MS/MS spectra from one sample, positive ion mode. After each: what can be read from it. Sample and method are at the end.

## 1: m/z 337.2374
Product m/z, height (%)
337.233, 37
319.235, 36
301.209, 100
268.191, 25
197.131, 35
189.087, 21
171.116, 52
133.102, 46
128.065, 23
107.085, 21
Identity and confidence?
Ion formula probably C20H33O4+. Much of the strong signal is not assigned to this ion. It comes off at 17.1 min.

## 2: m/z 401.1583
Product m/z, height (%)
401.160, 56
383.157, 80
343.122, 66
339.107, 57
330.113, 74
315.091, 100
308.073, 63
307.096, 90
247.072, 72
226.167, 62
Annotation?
Ion formula probably C22H25O7+. A better scan would help confirm this. It comes off at 17.1 min.

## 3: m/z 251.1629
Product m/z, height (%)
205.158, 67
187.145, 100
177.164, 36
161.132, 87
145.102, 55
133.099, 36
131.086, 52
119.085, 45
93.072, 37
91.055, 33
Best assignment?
Ion formula probably C15H23O3+. The call may need more than this one scan. Much of the strong signal is not assigned to this ion. It comes off at 17.2 min.

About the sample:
Source given for the study: vinegar
Instrument: Agilent 5977B,  TripleTOF5600
Sample metadata: material: commercial vinegar
Project: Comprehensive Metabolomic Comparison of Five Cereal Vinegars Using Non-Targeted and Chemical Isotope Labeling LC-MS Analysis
